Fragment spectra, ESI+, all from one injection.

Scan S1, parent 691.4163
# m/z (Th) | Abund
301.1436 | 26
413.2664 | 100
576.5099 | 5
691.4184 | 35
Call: Tentative composition C40H60NaO8+. Estimated probability 0.68. Retention time: 9.5 min.
Peaks:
- 691.4184: C40H60NaO8+ precursor
- 301.1436: C18H21O4+

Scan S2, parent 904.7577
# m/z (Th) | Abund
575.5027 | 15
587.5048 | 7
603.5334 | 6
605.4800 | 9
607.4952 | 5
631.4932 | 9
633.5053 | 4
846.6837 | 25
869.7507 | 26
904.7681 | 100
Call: Tentative composition C55H102NO8+. The call may need more than this one scan. Estimated probability 0.62. Retention time: 9.3 min.
Peaks:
- 904.7681: C55H102NO8+ precursor
- 869.7507: C55H99NO6+•
- 846.6837: C51H92NO8+
- 631.4932: C39H67O6+
- 607.4952: C37H67O6+
- 605.4800: C37H65O6+
- 603.5334: C39H71O4+
- 587.5048: C38H67O4+
- 575.5027: C37H67O4+

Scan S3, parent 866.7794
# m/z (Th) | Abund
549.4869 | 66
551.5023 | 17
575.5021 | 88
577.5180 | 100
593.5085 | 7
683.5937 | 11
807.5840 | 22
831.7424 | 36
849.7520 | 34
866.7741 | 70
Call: Likely formula C53H100O7 ([M+NH4]+, ion C53H104NO7+). Estimated probability 0.97. Retention time: 9.4 min.
Peaks:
- 866.7741: C53H104NO7+ precursor
- 849.7520: C53H101O7+
- 831.7424: C53H99O6+
- 577.5180: C37H69O4+
- 551.5023: C35H67O4+
- 549.4869: C35H65O4+

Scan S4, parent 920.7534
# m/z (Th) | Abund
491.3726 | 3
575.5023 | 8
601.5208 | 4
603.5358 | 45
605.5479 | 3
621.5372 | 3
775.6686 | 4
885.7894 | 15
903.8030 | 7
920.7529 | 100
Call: Tentative composition C55H102NO9+. Retention time: 9.7 min.
Peaks:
- 920.7529: C55H102NO9+ precursor
- 605.5479: C39H73O4+
- 603.5358: C39H71O4+
- 601.5208: C39H69O4+
- 575.5023: C37H67O4+
- 491.3726: C30H51O5+

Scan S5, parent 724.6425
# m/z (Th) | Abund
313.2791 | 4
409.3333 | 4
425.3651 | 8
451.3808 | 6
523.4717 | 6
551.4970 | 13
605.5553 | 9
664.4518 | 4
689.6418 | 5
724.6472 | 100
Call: The ion is C44H86NO6+. This scan alone may not settle the call. Retention time: 9.5 min.

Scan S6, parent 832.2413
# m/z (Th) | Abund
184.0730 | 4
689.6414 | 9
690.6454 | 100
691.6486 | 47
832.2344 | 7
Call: Reads as siloxane background ion. This scan alone may not settle the call. Estimated probability 0.93. Retention time: 9.0 min.

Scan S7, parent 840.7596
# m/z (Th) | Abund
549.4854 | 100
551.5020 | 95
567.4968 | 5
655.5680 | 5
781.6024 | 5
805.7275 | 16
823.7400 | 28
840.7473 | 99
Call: Tentative composition C51H102NO7+. This scan alone may not settle the call. Estimated probability 0.72. Retention time: 9.4 min.
Peaks:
- 823.7400: C51H99O7+
- 805.7275: C51H97O6+
- 567.4968: C35H67O5+
- 551.5020: C35H67O4+

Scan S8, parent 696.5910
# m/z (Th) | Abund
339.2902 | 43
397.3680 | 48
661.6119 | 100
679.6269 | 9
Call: Tentative composition C45H78NO4+. This scan alone may not settle the call. Retention time: 9.3 min.

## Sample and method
Organism: Mus musculus
Run details: time: 24 weeks of age; treatment: high-fat diet plus streptozotocin, diet reversed to control; strain: C57BL/6; material: sciatic nerve
Study: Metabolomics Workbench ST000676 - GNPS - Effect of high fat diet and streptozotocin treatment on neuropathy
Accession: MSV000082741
